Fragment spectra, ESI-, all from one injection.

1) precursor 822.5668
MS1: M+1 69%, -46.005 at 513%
> (301.2169,9) C20H29O2-
> (502.2072,4)
> (730.5745,2)
> (748.5217,100) C43H75NO7P- (C3H6O2 lost)
> (748.5779,11)
> (749.5493,3)
> (781.6293,5)
> (788.5732,11)
> (804.4337,8)
> (804.5460,9) C46H79NO8P- (H2O lost)
> (804.6037,4)
> (822.5614,10) C46H81NO9P- precursor
Ion formula probably C46H81NO9P-. Another ion of the same compound would help confirm this. Estimated probability 0.64. Observed at 136 s. Energy setting: 30.

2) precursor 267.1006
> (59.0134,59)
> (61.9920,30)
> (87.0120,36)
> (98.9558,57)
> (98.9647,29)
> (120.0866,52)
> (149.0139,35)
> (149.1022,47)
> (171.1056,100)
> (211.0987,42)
Ion formula C12H15N2O5-; adduct and structure open. A better scan would help confirm this. The spectrum may be mixed. Observed at 138 s. Energy setting: 30.

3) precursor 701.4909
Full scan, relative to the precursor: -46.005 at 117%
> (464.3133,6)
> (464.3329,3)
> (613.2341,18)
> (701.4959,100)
Ion formula probably C40H68F3O6-. Another ion of the same compound would help confirm this. Observed at 138 s. Energy setting: 30.

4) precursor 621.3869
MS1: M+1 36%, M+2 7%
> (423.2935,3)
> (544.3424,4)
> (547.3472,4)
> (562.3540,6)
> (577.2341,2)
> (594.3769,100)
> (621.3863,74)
Neutral losses: HCN to 594.3769. Formula candidates: C32H53N4O8- (94% of fragment height). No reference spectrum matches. Observed at 139 s. Energy setting: 30.

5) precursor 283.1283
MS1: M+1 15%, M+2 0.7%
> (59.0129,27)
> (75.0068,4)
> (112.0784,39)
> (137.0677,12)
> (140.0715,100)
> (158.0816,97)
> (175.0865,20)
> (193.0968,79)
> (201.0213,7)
Fragments with one fitting formula: 59.0129 C2H3O2-. Formula candidates: C13H19N2O5- (79% of fragment height). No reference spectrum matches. Observed at 139 s. Energy setting: 30.

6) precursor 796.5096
> (191.1449,3)
> (301.2121,10)
> (301.2231,7)
> (305.2466,4)
> (315.1885,8)
> (332.2708,8)
> (333.2766,4)
> (347.2253,5)
> (466.3338,4)
> (681.5367,3)
> (711.4479,9)
> (722.4727,9) C40H69NO8P- (C3H6O2 lost)
> (722.5114,100) C41H73NO7P- (C2H2O3 lost)
> (744.5562,7)
> (750.5040,3)
> (764.5252,15)
> (766.5021,4) C42H73NO9P- (CH2O lost)
> (769.5258,6)
> (772.5632,5)
> (778.4891,13)
> (778.5185,15)
> (794.0361,6)
A weak lead: PC 34:5, C42H74NO8P, [M+HCOO]-. Estimated probability 0.50. Observed at 140 s. Energy setting: 30.

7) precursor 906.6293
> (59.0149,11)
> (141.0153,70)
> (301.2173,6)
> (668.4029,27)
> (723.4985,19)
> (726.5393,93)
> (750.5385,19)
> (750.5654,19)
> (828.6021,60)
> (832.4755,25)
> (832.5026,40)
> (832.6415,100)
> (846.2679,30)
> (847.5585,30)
Neutral losses: C3H9N to 847.5585. Fragments with one fitting formula: 59.0149 C2H3O2-. No formula scored well. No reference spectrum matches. Observed at 140 s. Energy setting: 30.

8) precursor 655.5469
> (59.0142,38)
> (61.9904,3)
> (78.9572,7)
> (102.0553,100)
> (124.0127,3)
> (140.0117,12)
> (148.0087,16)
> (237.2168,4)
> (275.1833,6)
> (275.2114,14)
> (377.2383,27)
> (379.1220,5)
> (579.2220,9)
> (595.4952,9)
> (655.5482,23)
Fragments with one fitting formula: 102.0553 C4H8NO2-, 59.0142 C2H3O2-. No formula scored well. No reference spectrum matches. Observed at 140 s. Energy setting: 30.

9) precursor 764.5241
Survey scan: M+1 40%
> (155.0805,1)
> (241.2093,2)
> (255.2249,2)
> (281.2455,2) C18H33O2-
> (301.2066,1)
> (301.2192,2) C20H29O2-
> (303.2301,10) C20H31O2-
> (315.1939,1)
> (317.2122,2) C20H29O3-
> (345.2443,1) C22H33O3-
> (464.3230,2)
> (682.4992,1)
> (690.4911,11)
> (690.5137,1)
> (690.5452,7)
> (738.5054,2) C41H73NO8P- (C2H2 lost)
> (738.5503,3)
> (764.5297,100) C43H75NO8P- precursor
Ion formula probably C43H75NO8P-. Likely class: Glycerophospholipids. Estimated probability 0.79. Observed at 141 s. Energy setting: 30.

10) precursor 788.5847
> (251.2012,11) C16H27O2-
> (253.2054,3)
> (255.2258,3)
> (275.1907,4)
> (279.2383,14)
> (585.5001,6) C35H70O4P-
> (714.5095,67) C39H73NO8P- (C4H10O lost)
> (714.5464,37)
> (728.5543,22) C41H79NO7P- (C2H4O2 lost)
> (728.5900,2)
> (728.6146,4)
> (729.5297,6)
> (738.5166,100)
> (756.5413,20)
> (788.5861,4) C43H83NO9P- precursor
Ion formula probably C43H83NO9P-. Another ion of the same compound would help confirm this. Estimated probability 0.59. The spectrum may be mixed. Observed at 141 s. Energy setting: 30.

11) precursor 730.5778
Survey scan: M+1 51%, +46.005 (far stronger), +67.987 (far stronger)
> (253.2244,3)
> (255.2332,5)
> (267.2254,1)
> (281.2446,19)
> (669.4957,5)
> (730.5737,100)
Ion formula probably C41H81NO7P-. A better scan would help confirm this. Observed at 142 s. Energy setting: 30.

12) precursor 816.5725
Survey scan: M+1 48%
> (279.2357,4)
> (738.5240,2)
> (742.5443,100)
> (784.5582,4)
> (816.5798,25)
Ion formula C44H83NO10P-; adduct and structure open. Observed at 142 s. Energy setting: 30.

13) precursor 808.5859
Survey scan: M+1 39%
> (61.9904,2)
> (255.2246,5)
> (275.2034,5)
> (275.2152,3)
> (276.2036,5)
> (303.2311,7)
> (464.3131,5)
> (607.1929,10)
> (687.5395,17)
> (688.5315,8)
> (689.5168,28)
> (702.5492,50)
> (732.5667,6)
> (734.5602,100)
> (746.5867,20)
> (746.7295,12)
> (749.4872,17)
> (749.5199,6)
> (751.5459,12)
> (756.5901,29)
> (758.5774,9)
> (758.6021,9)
Ion formula probably C46H83NO8P-. Another ion of the same compound would help confirm this. Observed at 143 s. Energy setting: 30.

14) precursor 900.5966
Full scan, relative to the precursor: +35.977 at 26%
> (141.0182,3)
> (716.5231,100)
> (763.4861,7)
> (808.5607,7)
> (826.5609,56)
> (826.5905,74) C46H85NO9P- (C2H2O3 lost)
> (900.5873,43) C48H87NO12P- precursor
Ion formula probably C48H87NO12P-. Another ion of the same compound would help confirm this. Estimated probability 0.81. Observed at 144 s. Energy setting: 30.

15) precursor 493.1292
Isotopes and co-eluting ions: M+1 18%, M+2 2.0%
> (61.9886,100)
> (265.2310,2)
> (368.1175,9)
Formula candidates: C18H25N2O14- (91% of fragment height). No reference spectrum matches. Observed at 144 s. Energy setting: 30.

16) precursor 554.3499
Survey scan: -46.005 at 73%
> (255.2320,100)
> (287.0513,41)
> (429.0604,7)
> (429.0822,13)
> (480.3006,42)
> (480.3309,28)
Ion formula probably C26H53NO9P-. A better scan would help confirm this. Observed at 145 s. Energy setting: 30.

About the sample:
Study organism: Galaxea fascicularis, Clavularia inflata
MS platform: ABI Sciex 6600 TripleTOF
Study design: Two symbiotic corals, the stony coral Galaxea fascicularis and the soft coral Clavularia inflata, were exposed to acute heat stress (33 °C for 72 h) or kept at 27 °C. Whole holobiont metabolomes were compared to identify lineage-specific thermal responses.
Material: whole coral holobiont
Treatment: control (27 °C)
Time: 72 h
Method: HILIC, negative mode
Run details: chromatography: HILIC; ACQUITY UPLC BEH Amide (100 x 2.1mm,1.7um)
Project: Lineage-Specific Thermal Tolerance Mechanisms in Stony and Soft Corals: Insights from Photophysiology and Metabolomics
